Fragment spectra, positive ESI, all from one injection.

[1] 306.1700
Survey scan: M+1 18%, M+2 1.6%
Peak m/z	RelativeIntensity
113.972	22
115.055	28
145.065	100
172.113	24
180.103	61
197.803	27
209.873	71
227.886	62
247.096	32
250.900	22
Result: Tentative composition C17H24NO4+. Much of the strong signal is not assigned to this ion. Elutes at 353 s. Collision energy 15.

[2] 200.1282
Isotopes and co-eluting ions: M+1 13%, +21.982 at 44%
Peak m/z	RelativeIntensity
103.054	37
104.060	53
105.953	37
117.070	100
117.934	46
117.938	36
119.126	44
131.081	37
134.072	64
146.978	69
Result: Tentative composition C10H18NO3+. Much of the strong signal is not assigned to this ion. Elutes at 353 s. Collision energy 15.

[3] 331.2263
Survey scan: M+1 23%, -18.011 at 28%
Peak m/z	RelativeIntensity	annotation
103.056	13
109.101	100	C8H13+
109.123	16
110.109	11
127.111	36	C8H15O+
144.093	12
183.984	19
211.865	15
225.969	16
258.041	18
Result: Tentative composition C21H31O3+. Elutes at 354 s. Collision energy 15.

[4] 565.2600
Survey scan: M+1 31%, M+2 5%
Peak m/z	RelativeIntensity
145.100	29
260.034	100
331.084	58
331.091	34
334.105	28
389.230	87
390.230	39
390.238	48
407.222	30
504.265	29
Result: The ion is C27H42NaO11+. A better scan would help confirm this. Elutes at 354 s. Collision energy 15.

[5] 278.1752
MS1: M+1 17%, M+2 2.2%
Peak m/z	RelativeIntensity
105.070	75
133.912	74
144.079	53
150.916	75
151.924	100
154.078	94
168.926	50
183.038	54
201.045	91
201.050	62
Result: Tentative composition C16H24NO3+. Much of the strong signal is not assigned to this ion. Elutes at 357 s. Collision energy 15.

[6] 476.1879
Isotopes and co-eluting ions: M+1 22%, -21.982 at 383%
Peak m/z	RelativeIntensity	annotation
131.086	100	C10H11+
135.045	70	C8H7O2+
201.052	76	C10H10NaO3+
225.162	68
281.222	73
301.138	75
303.158	63
304.152	63
381.152	84
437.210	89
Result: Likely formula C22H31NO9 ([M+Na]+, ion C22H31NNaO9+). Another ion of the same compound would help confirm this. Elutes at 359 s. Collision energy 15.

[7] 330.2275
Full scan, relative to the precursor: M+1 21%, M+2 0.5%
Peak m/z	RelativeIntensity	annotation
105.070	86	C8H9+
119.087	77
129.071	89	C10H9+
131.087	88	C10H11+
145.102	84	C11H13+
157.102	100	C12H13+
159.118	75	C12H15+
169.103	91	C13H13+
183.119	73
185.132	74	C14H17+
Result: Tentative composition C17H32NO5+. Another ion of the same compound would help confirm this. Elutes at 360 s. Collision energy 15.

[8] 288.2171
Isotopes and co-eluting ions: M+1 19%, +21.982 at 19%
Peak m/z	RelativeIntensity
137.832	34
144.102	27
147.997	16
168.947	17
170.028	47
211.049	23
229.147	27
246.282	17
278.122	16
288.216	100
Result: Tentative composition C15H30NO4+. A better scan would help confirm this. Much of the strong signal is not assigned to this ion. Elutes at 361 s. Collision energy 15.

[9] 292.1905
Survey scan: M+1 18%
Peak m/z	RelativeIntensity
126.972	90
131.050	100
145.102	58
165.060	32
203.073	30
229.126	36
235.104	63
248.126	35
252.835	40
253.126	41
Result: The ion is C17H26NO3+. Much of the strong signal is not assigned to this ion. Elutes at 370 s. Collision energy 15.

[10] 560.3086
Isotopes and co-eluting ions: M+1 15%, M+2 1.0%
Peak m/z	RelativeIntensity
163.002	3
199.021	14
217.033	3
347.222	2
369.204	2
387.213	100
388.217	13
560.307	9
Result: Tentative composition C27H46NO11+. Another ion of the same compound would help confirm this. Elutes at 371 s. Collision energy 15.

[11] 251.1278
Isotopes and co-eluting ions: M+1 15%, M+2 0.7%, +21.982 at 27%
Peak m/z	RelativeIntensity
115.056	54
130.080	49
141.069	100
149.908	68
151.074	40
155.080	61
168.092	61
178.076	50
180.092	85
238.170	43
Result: Tentative composition C14H19O4+. Much of the strong signal is not assigned to this ion. Elutes at 371 s. Collision energy 15.

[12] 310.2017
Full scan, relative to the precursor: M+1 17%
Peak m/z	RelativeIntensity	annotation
105.070	57	C8H9+
107.086	14	C8H11+
121.102	38	C9H13+
123.117	11	C9H15+
131.086	44	C10H11+
144.103	71	C7H14NO2+
149.097	16	C10H13O+
157.050	11	C7H9O4+
251.129	15	C14H19O4+
310.202	100	precursor
Result: Tentatively the lipid CAR 10:3 (C17H27NO4, [M+H]+). Elutes at 373 s. Collision energy 15.

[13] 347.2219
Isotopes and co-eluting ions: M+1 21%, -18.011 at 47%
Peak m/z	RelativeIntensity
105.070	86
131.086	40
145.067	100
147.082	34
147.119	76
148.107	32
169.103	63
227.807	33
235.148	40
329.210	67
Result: Tentative composition C21H31O4+. Much of the strong signal is not assigned to this ion. Elutes at 374 s. Collision energy 15.

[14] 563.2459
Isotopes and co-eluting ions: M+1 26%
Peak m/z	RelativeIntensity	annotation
387.211	13
387.221	10	C16H35O10+
388.110	5
389.230	100
390.234	34
424.205	8
481.117	7
483.140	4
504.413	5
540.323	4
Result: Tentative composition C27H40NaO11+. Elutes at 374 s. Collision energy 15.

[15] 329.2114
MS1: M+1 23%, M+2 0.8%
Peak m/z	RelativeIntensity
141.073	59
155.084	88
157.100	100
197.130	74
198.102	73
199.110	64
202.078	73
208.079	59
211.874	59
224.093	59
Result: Tentative composition C21H29O3+. Much of the strong signal is not assigned to this ion. Elutes at 375 s. Collision energy 15.

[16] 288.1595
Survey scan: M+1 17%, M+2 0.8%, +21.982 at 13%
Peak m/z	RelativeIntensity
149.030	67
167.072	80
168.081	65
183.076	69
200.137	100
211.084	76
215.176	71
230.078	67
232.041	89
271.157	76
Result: Tentative composition C17H22NO3+. Much of the strong signal is not assigned to this ion. Elutes at 378 s. Collision energy 15.

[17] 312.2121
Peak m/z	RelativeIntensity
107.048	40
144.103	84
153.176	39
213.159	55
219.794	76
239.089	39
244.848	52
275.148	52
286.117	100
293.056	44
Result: Formula: undetermined. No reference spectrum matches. Elutes at 385 s. Collision energy 15.

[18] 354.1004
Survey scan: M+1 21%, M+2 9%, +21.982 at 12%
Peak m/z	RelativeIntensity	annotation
115.055	38	C9H7+
138.090	16
143.050	16	C10H7O+
147.044	19	C9H7O2+
171.046	13
189.054	100	C11H9O3+
190.058	14
193.122	16	C12H17O2+
247.150	16
274.143	42	C16H20NO3+
Result: Tentative composition C16H20NO6S+. Elutes at 385 s. Collision energy 15.

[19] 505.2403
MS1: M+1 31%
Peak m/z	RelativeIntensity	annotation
131.086	26	C10H11+
173.135	18
199.024	41	C8H7O6+
329.174	22
329.203	31
329.210	41
330.214	23
350.076	20
424.821	19
505.240	100	precursor
Result: Tentative composition C25H38NaO9+. Elutes at 386 s. Collision energy 15.

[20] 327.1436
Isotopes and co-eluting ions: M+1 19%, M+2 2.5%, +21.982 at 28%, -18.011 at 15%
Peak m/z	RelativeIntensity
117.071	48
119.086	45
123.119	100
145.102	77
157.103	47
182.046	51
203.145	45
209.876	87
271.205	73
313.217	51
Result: Small ions: 145.102 C11H13+, 119.086 C9H11+, 117.071 C9H9+. Formula: undetermined. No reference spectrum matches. Elutes at 390 s. Collision energy 15.

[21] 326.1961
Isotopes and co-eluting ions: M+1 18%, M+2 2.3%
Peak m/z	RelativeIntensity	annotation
109.030	8	C6H5O2+
144.102	5	C7H14NO2+
165.092	100	C10H13O2+
166.095	11
183.102	69	C10H15O3+
183.159	2
184.104	4
209.873	4
267.117	2
267.124	8	C14H19O5+
Result: Tentative composition C17H28NO5+. Elutes at 393 s. Collision energy 15.

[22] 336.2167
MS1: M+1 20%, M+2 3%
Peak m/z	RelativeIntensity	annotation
105.071	100	C8H9+
119.086	27	C9H11+
133.063	18
133.103	15
144.101	16	C7H14NO2+
147.117	27	C11H15+
175.109	18
206.081	17	C11H12NO3+
277.144	32	C16H21O4+
336.217	60	precursor
Result: Tentative composition C19H30NO4+. Elutes at 394 s. Collision energy 15.

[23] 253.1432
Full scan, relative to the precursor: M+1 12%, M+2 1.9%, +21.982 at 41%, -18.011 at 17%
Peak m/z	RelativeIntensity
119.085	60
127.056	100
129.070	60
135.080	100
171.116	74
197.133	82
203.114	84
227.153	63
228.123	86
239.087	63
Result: Tentative composition C14H21O4+. Much of the strong signal is not assigned to this ion. Elutes at 395 s. Collision energy 15.

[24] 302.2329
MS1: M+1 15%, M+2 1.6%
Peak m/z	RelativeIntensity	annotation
117.092	3	C6H13O2+
123.116	3	C9H15+
129.079	3
141.127	5	C9H17O+
144.102	31	C7H14NO2+
145.107	5
159.139	3	C9H19O2+
243.159	37	C13H23O4+
244.164	5
302.233	100	precursor
Result: Likely the lipid CAR 9:0 (C16H31NO4, [M+H]+). Elutes at 398 s. Collision energy 15.

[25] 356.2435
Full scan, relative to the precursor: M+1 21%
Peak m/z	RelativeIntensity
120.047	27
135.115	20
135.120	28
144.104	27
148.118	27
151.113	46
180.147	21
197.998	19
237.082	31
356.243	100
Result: Tentative composition C19H34NO5+. A better scan would help confirm this. Much of the strong signal is not assigned to this ion. Elutes at 398 s. Collision energy 15.

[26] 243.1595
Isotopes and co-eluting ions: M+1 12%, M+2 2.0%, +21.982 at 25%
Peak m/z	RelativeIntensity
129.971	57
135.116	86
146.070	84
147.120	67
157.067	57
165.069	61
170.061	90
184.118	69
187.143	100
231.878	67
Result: Tentative composition C13H23O4+. May be an in-source fragment. Much of the strong signal is not assigned to this ion. Elutes at 399 s. Collision energy 15.

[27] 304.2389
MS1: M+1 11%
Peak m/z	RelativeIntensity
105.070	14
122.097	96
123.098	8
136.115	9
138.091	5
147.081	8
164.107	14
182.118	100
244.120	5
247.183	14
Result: Tentative composition C16H32NO4+. The selected precursor is its M+2 isotope peak. Elutes at 400 s. Collision energy 15.

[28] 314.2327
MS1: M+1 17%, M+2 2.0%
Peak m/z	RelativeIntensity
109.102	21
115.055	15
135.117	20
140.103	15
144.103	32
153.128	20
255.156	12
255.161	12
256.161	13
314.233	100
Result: Tentative composition C17H32NO4+. A better scan would help confirm this. Elutes at 401 s. Collision energy 15.

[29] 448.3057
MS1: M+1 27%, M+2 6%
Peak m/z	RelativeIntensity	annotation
119.087	18	C9H11+
145.102	46	C11H13+
161.139	26
199.147	22	C15H19+
257.151	53
275.162	63	C17H23O3+
309.257	100	C23H33+
310.259	18
355.264	20	C24H35O2+
412.281	18	C26H38NO3+
Result: Tentative composition C26H42NO5+. Elutes at 402 s. Collision energy 15.

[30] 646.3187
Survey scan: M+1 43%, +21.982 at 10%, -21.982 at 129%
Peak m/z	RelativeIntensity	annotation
243.211	11	C18H27+
275.131	9
316.096	7
470.288	100	C26H41NNaO5+
471.291	35
472.296	12
473.324	14
505.113	6
607.313	8
646.312	16
Result: Likely formula C32H49NO11 ([M+Na]+, ion C32H49NNaO11+). Another ion of the same compound would help confirm this. Elutes at 403 s. Collision energy 15.

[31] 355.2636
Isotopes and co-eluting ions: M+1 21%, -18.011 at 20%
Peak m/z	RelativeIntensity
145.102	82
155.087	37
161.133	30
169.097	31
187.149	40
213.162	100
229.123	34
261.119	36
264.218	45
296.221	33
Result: Tentative composition C24H35O2+. Much of the strong signal is not assigned to this ion. Elutes at 404 s. Collision energy 15.

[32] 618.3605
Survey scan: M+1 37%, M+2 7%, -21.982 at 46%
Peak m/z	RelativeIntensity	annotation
202.083	12	C10H13NNaO2+
253.153	12
386.028	12
390.836	19
431.103	12
442.129	14
444.230	24
493.169	13
549.162	15
618.360	100	precursor
Result: Tentatively CC(=O)NC1C(OC2CCC3(C)C(C2)CC(O)C2C3CCC3(C)C(C(C)CCC(=O)O)CCC23)OC(CO)C(O)C1O or a related isomer (C32H53NO9, [M+Na]+). A better scan would help confirm this. Elutes at 408 s. Collision energy 15.
Structure candidates for C32H53NO9 [M+Na]+, most likely first: CC(=O)NC1C(OC2CCC3(C)C(C2)CC(O)C2C3CCC3(C)C(C(C)CCC(=O)O)CCC23)OC(CO)C(O)C1O, p=11% | CC(=O)NC1C(OC2CC3C4CCC(C(C)CCC(=O)O)C4(C)CCC3C3(C)CCC(O)CC23)OC(CO)C(O)C1O, p=9% | CC(=O)NC1C(OC2CCC3(C)C(CCC4C3CC(O)C3(C)C(C(C)CCC(=O)O)CCC43)C2)OC(CO)C(O)C1O, p=8% | CC(=O)NC1C(OC2CC3CC(O)CCC3(C)C3CCC4(C)C(C(C)CCC(=O)O)CCC4C23)OC(CO)C(O)C1O, p=5% | CC(=O)NC1C(OC2CCC3(C)C(C2)C(O)CC2C4CCC(C(C)CCC(=O)O)C4(C)CCC23)OC(CO)C(O)C1O, p=4% | not listed, p=63%

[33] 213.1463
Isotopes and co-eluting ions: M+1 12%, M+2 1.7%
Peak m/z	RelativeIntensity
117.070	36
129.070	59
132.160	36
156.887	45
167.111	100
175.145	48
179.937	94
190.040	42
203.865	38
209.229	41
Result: Formula: undetermined. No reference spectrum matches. Elutes at 410 s. Collision energy 15.

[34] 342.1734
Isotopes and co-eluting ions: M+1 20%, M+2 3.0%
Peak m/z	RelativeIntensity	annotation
148.123	20
155.088	17	C9H15S+
181.069	100	C10H13OS+
182.071	35
195.108	15
199.079	64	C10H15O2S+
283.095	26
283.106	26
323.244	15
342.171	16	precursor
Result: Tentative composition C17H28NO4S+. Elutes at 411 s. Collision energy 15.

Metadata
Mass spectrometer: Waters SYNAPT G2-S
